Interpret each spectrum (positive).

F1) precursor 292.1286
292.128:20[C14H18N3O4+ precursor] 205.097:47[C11H13N2O2+ (loss of C3H5NO2)] 189.074:15 188.071:100[C11H10NO2+] 132.081:14[C9H10N+] 129.103:15[C6H13N2O+] 120.081:17[C8H10N+] 110.071:20[C5H8N3+] 86.096:77[C5H12N+] 84.081:17[C5H10N+] 83.086:12[C6H11+] 72.081:36[C4H10N+] 70.065:44[C4H8N+] 60.045:25[C2H6NO+]
-> Likely NC(CO)C(=O)NC(Cc1c[nH]c2ccccc12)C(=O)O or a close isomer (C14H17N3O4, [M+H]+). RT = 1.6 min.
Chance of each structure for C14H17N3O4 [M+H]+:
- NC(CO)C(=O)NC(Cc1c[nH]c2ccccc12)C(=O)O 0.71
- other 0.29

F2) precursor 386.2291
386.229:100[C18H32N3O6+ precursor] 341.229:5 340.223:20[C17H30N3O4+ (loss of CH2O2)] 229.155:14[C11H21N2O3+] 217.119:11[C9H17N2O4+] 215.139:10[C10H19N2O3+] 156.077:17[C6H10N3O2+] 112.087:6[C5H10N3+] 110.071:41[C5H8N3+] 95.060:5[C5H7N2+] 86.096:21[C5H12N+] 84.081:5[C5H10N+] 72.081:14[C4H10N+] 70.065:39[C4H8N+]
-> C18H32N3O6+; most likely C18H31N3O6 as [M+H]+. No structure assigned. RT = 1.7 min

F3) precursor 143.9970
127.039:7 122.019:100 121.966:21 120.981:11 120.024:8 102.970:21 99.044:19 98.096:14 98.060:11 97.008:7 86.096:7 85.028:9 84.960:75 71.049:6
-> Likely inorganic or metal-containing ion. A better scan would help confirm this. RT = 1.7 min

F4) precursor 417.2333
229.154:15[C11H21N2O3+] 229.118:23[C10H17N2O4+] 219.134:10[C9H19N2O4+] 201.124:16[C9H17N2O3+] 189.123:13[C8H17N2O3+] 183.113:12[C9H15N2O2+] 173.128:10[C8H17N2O2+] 171.113:12[C8H15N2O2+] 143.118:13[C7H15N2O+] 118.086:11[C5H12NO2+] 86.096:100[C5H12N+] 84.044:12[C4H6NO+] 72.081:67[C4H10N+] 70.065:37[C4H8N+]
-> C18H33N4O7+; most likely C18H32N4O7 as [M+H]+. No structure assigned. A better scan would help confirm this. RT = 1.7 min

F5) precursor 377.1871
323.196:11 279.133:37[C14H19N2O4+ (loss of CH10N2OS)] 230.116:9 197.129:10[C10H17N2O2+] 169.134:16[C9H17N2O+] 136.076:16[C8H10NO+] 120.081:20[C8H10N+] 116.071:27[C5H10NO2+] 110.071:11[C5H8N3+] 104.053:10[C4H10NS+] 86.096:27[C5H12N+] 84.081:9[C5H10N+] 72.081:25[C4H10N+] 70.065:100[C4H8N+]
-> C15H29N4O5S+; most likely C15H28N4O5S as [M+H]+. No structure assigned. A better scan would help confirm this. RT = 1.7 min

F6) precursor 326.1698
326.171:80[C15H24N3O5+ precursor] 309.010:32 281.170:21 280.165:100[C14H22N3O3+ (loss of CH2O2)] 261.007:51 233.013:36 229.154:17[C11H21N2O3+ (loss of C4H3NO2)] 213.124:16[C10H17N2O3+] 185.165:26[C10H21N2O+] 116.071:49[C5H10NO2+] 110.071:17[C5H8N3+] 86.096:53[C5H12N+] 72.081:19[C4H10N+] 70.065:58[C4H8N+]
-> C15H24N3O5+; most likely C15H23N3O5 as [M+H]+. No structure assigned. RT = 1.7 min

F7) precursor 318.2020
258.112:11 238.086:12 201.124:17[C9H17N2O3+] 187.108:26[C8H15N2O3+] 173.129:79[C8H17N2O2+] 160.117:10 159.113:100[C7H15N2O2+] 132.102:8[C6H14NO2+] 114.091:10[C6H12NO+] 87.055:14[C3H7N2O+] 86.096:41[C5H12N+] 72.081:30[C4H10N+] 70.065:12[C4H8N+] 60.045:9[C2H6NO+]
-> Tentatively Ser-Val-Leu, CC(C)CC(NC(=O)C(NC(=O)C(N)CO)C(C)C)C(=O)O or a related isomer (C14H27N3O5, [M+H]+). RT = 1.7 min.
Chance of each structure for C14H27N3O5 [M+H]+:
- Ser-Val-Ile, CCC(C)C(NC(=O)C(NC(=O)C(N)CO)C(C)C)C(=O)O 0.20
- Ser-Val-Leu, CC(C)CC(NC(=O)C(NC(=O)C(N)CO)C(C)C)C(=O)O 0.15
- Ser-Leu-Val, CC(C)CC(NC(=O)C(N)CO)C(=O)NC(C(=O)O)C(C)C 0.07
- other 0.58

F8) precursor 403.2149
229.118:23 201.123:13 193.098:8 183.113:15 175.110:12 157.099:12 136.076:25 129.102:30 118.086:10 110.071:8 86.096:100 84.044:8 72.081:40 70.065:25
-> Fragments with one fitting formula: 118.086 C5H12NO2+, 86.096 C5H12N+, 84.044 C4H6NO+, 72.081 C4H10N+, 70.065 C4H8N+. Possible markers: 86.096 (leucine or isoleucine immonium), 70.065 (proline immonium). RT = 1.7 min

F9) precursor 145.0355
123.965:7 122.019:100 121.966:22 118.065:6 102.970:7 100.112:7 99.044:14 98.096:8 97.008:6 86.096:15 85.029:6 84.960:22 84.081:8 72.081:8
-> Fragments with one fitting formula: 85.029 C4H5O2+. RT = 1.7 min

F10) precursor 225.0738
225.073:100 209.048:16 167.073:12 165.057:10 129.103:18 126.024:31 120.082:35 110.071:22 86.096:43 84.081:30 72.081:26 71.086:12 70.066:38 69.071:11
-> Fragments with one fitting formula: 72.081 C4H10N+, 71.086 C5H11+, 70.066 C4H8N+, 69.071 C5H9+. Possible markers: 70.066 (proline immonium). RT = 1.7 min

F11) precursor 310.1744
310.173:100[C13H25N3NaO4+ precursor] 197.090:70[C7H14N2NaO3+] 186.059:31 136.076:29[C8H10NO+] 129.102:23[C6H13N2O+] 120.081:53[C8H10N+] 110.071:39[C5H8N3+] 86.096:70[C5H12N+] 84.081:33[C5H10N+] 84.044:25[C4H6NO+] 74.060:23[C3H8NO+] 72.081:51[C4H10N+] 70.065:74[C4H8N+] 60.045:23[C2H6NO+]
-> C13H25N3NaO4+; most likely C13H25N3O4 as [M+Na]+. No structure assigned. RT = 1.7 min

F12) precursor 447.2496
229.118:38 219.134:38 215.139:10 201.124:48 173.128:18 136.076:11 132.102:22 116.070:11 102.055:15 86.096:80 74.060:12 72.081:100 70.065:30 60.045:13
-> Fragments with one fitting formula: 116.070 C5H10NO2+, 102.055 C4H8NO2+, 86.096 C5H12N+, 74.060 C3H8NO+, 72.081 C4H10N+, 70.065 C4H8N+, 60.045 C2H6NO+. Possible markers: 86.096 (leucine or isoleucine immonium), 70.065 (proline immonium). Ranked ion formulas (unconfirmed): C24H35N2O6+ (94% of fragment height). RT = 1.7 min

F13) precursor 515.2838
398.211:10 370.209:10[C16H28N5O5+] 229.155:19[C11H21N2O3+] 217.119:9 215.139:17[C10H19N2O3+] 197.128:12[C10H17N2O2+] 187.108:20[C8H15N2O3+] 169.134:28[C9H17N2O+] 155.081:16[C7H11N2O2+] 136.077:9 127.087:9[C6H11N2O+] 86.096:51[C5H12N+] 72.081:29[C4H10N+] 70.065:100[C4H8N+]
-> Tentative composition C22H39N6O8+. This ion alone may not settle the call. RT = 1.8 min

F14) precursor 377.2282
341.213:10 324.199:24 323.196:100[C17H27N2O4+ (loss of 3 H2O)] 277.190:9[C16H25N2O2+] 200.128:38[C10H18NO3+] 182.118:10[C10H16NO2+] 166.123:18[C10H16NO+] 164.107:45[C10H14NO+] 112.076:9[C6H10NO+] 104.053:8 96.044:15[C5H6NO+] 86.096:39[C5H12N+] 72.081:12[C4H10N+] 70.065:38[C4H8N+]
-> C17H33N2O7+; most likely C17H32N2O7 as [M+H]+. No structure assigned. RT = 1.8 min

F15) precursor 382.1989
237.123:33[C12H17N2O3+] 229.155:45[C11H21N2O3+] 192.102:42[C11H14NO2+] 173.129:36[C8H17N2O2+] 155.081:22[C7H11N2O2+] 136.076:94[C8H10NO+] 127.087:22[C6H11N2O+] 120.081:26[C8H10N+] 110.071:54[C5H8N3+] 86.096:86[C5H12N+] 84.081:21[C5H10N+] 74.060:33[C3H8NO+] 72.081:52[C4H10N+] 70.065:100[C4H8N+]
-> Tentatively Tyr-Thr-Val, CC(C)C(NC(=O)C(NC(=O)C(N)Cc1ccc(O)cc1)C(C)O)C(=O)O or a related isomer (C18H27N3O6, [M+H]+). RT = 1.8 min.
Chance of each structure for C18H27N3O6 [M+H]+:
- Tyr-Thr-Val, CC(C)C(NC(=O)C(NC(=O)C(N)Cc1ccc(O)cc1)C(C)O)C(=O)O 0.41
- other 0.59

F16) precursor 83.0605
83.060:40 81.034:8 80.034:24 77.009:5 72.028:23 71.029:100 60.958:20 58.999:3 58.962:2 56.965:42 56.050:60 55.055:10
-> Tentative composition C4H7N2+. The call may need more than this one scan. Some main peaks are unassigned, so the spectrum may be mixed. RT = 1.8 min

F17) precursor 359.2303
341.218:27[C16H29N4O4+ (loss of H2O)] 224.139:17[C11H18N3O2+] 214.155:19[C10H20N3O2+] 201.124:22[C9H17N2O3+] 197.129:37[C10H17N2O2+] 196.145:43[C10H18N3O+] 183.113:35[C9H15N2O2+] 182.129:18[C9H16N3O+] 132.102:55[C6H14NO2+] 118.086:59[C5H12NO2+] 86.096:100[C5H12N+] 84.044:24[C4H6NO+] 72.081:81[C4H10N+] 70.065:37[C4H8N+]
-> Tentatively Gln-Val-Leu, CC(C)CC(NC(=O)C(NC(=O)C(N)CCC(N)=O)C(C)C)C(=O)O or a related isomer (C16H30N4O5, [M+H]+). RT = 1.8 min.
Chance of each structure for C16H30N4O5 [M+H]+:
- Gln-Val-Leu, CC(C)CC(NC(=O)C(NC(=O)C(N)CCC(N)=O)C(C)C)C(=O)O 0.17
- Gln-Val-Ile, CCC(C)C(NC(=O)C(NC(=O)C(N)CCC(N)=O)C(C)C)C(=O)O 0.10
- Gln-Leu-Val, CC(C)CC(NC(=O)C(N)CCC(N)=O)C(=O)NC(C(=O)O)C(C)C 0.05
- other 0.68

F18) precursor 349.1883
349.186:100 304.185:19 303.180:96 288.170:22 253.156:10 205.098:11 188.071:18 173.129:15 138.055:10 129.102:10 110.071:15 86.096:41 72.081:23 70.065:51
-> Fragments with one fitting formula: 86.096 C5H12N+, 72.081 C4H10N+, 70.065 C4H8N+. Possible markers: 86.096 (leucine or isoleucine immonium), 70.065 (proline immonium). Ranked ion formulas (unconfirmed): C17H25N4O4+ (95% of fragment height). RT = 1.8 min

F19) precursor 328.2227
213.160:19[C11H21N2O2+] 186.168:7 185.165:47[C10H21N2O+] 136.076:3 129.102:5[C6H13N2O+] 120.081:33[C8H10N+] 117.074:5 116.071:100[C5H10NO2+] 110.071:8[C5H8N3+] 86.096:58[C5H12N+] 84.081:5[C5H10N+] 74.060:3 72.081:49[C4H10N+] 70.065:30[C4H8N+]
-> Tentatively Leu-Val-Pro, CC(C)CC(N)C(=O)NC(C(=O)N1CCCC1C(=O)O)C(C)C or a related isomer (C16H29N3O4, [M+H]+). RT = 1.8 min.
Chance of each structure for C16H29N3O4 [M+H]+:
- Ile-Val-Pro, CCC(C)C(N)C(=O)NC(C(=O)N1CCCC1C(=O)O)C(C)C 0.10
- Val-Ile-Pro, CCC(C)C(NC(=O)C(N)C(C)C)C(=O)N1CCCC1C(=O)O 0.08
- Leu-Val-Pro, CC(C)CC(N)C(=O)NC(C(=O)N1CCCC1C(=O)O)C(C)C 0.06
- Val-Leu-Pro, CC(C)CC(NC(=O)C(N)C(C)C)C(=O)N1CCCC1C(=O)O 0.04
- other 0.72

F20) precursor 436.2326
233.149:40[C10H21N2O4+] 215.139:9[C10H19N2O3+] 204.086:8[C8H14NO5+] 136.076:12[C8H10NO+] 129.102:8[C6H13N2O+] 126.055:91[C6H8NO2+] 120.082:12 120.066:7[C4H10NO3+] 110.071:10[C5H8N3+] 86.096:100[C5H12N+] 84.044:38[C4H6NO+] 74.060:8[C3H8NO+] 72.081:23[C4H10N+] 70.065:24[C4H8N+]
-> Tentative composition C18H34N3O9+. RT = 1.8 min

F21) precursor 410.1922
293.113:15[C14H17N2O5+] 265.118:28[C13H17N2O4+] 229.118:19[C10H17N2O4+] 215.139:14[C10H19N2O3+] 201.124:23[C9H17N2O3+] 183.113:13[C9H15N2O2+] 137.080:10 136.076:100[C8H10NO+] 120.081:17[C8H10N+] 116.071:11[C5H10NO2+] 110.071:12[C5H8N3+] 86.096:75[C5H12N+] 72.081:24[C4H10N+] 70.065:40[C4H8N+]
-> Tentatively Glu-Tyr-Val, CC(C)C(NC(=O)C(Cc1ccc(O)cc1)NC(=O)C(N)CCC(=O)O)C(=O)O or a related isomer (C19H27N3O7, [M+H]+). RT = 1.8 min.
Chance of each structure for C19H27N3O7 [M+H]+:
- Tyr-Glu-Val, CC(C)C(NC(=O)C(CCC(=O)O)NC(=O)C(N)Cc1ccc(O)cc1)C(=O)O 0.14
- Glu-Tyr-Val, CC(C)C(NC(=O)C(Cc1ccc(O)cc1)NC(=O)C(N)CCC(=O)O)C(=O)O 0.05
- other 0.81

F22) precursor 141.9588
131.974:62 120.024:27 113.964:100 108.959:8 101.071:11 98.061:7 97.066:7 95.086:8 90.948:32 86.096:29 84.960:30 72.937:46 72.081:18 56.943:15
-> Likely inorganic or metal-containing ion. RT = 1.8 min

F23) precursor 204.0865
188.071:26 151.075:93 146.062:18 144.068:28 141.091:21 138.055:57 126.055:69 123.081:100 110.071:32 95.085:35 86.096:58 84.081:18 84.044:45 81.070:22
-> The ion is C8H14NO5+. RT = 1.9 min

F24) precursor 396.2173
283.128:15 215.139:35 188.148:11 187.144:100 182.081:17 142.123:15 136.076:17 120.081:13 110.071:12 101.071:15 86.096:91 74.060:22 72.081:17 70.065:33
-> Fragments with one fitting formula: 120.081 C8H10N+, 101.071 C4H9N2O+, 86.096 C5H12N+, 74.060 C3H8NO+, 72.081 C4H10N+, 70.065 C4H8N+. Possible markers: 70.065 (proline immonium). RT = 1.9 min

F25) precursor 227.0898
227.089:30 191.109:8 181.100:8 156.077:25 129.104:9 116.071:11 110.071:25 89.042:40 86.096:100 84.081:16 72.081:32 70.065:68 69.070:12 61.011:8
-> Fragments with one fitting formula: 116.071 C5H10NO2+, 84.081 C5H10N+, 72.081 C4H10N+, 70.065 C4H8N+, 69.070 C5H9+. Possible markers: 84.081 (lysine or pipecolate immonium), 70.065 (proline immonium). RT = 1.9 min

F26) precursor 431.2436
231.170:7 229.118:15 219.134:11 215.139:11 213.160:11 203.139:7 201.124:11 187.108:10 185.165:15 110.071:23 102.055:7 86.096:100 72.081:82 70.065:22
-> Fragments with one fitting formula: 102.055 C4H8NO2+, 86.096 C5H12N+, 72.081 C4H10N+, 70.065 C4H8N+. Possible markers: 86.096 (leucine or isoleucine immonium), 70.065 (proline immonium). RT = 1.9 min

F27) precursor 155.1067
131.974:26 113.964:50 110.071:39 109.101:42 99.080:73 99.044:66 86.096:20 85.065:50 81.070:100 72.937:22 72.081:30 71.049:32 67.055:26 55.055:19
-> Mass differences fit CH2O2 to 109.101, C4H8 to 99.044. Fragments with one fitting formula: 109.101 C8H13+, 86.096 C5H12N+, 81.070 C6H9+, 67.055 C5H7+, 55.055 C4H7+. Possible markers: 86.096 (leucine or isoleucine immonium). RT = 1.9 min

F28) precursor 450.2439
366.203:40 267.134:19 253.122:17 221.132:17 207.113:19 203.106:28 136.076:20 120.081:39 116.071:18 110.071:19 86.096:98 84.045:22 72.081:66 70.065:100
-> Fragments with one fitting formula: 120.081 C8H10N+, 116.071 C5H10NO2+, 86.096 C5H12N+, 84.045 C4H6NO+, 72.081 C4H10N+, 70.065 C4H8N+. Possible markers: 120.081 (phenylalanine immonium), 86.096 (leucine or isoleucine immonium), 84.045 (glutamate or glutamine fragment). RT = 1.9 min

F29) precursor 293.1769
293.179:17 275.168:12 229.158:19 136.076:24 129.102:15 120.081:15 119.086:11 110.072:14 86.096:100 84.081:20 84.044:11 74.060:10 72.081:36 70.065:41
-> Fragments with one fitting formula: 120.081 C8H10N+, 119.086 C9H11+, 86.096 C5H12N+, 84.081 C5H10N+, 84.044 C4H6NO+, 74.060 C3H8NO+, 72.081 C4H10N+, 70.065 C4H8N+. Possible markers: 120.081 (phenylalanine immonium), 86.096 (leucine or isoleucine immonium), 84.081 (lysine or pipecolate immonium). RT = 1.9 min

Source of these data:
Source: Mus musculus
Mass spectrometer: Q-Exactive
Preparation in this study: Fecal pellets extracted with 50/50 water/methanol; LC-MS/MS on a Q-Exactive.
Study design: Fecal pellets were collected repeatedly over several weeks from male LDLR knockout mice on a high-fat diet. Mice were housed either in a chamber with intermittent hypoxia (IHH) or on the counter in room air, with different exposure durations. The study looks at how the exposure changes the fecal metabolome over time.
This injection: extract: 50/50 water/methanol; material: feces; genotype: LDLR knockout; latitude and longitude as deposited: 32.84 N, 117.26 W; cage: 6; treatment: intermittent hypoxia (IHH); setting: In chamber; time: collection 12; medium: high-fat diet; dose: 6 weeks
Project: Mouse Fecal Metabolites
Repository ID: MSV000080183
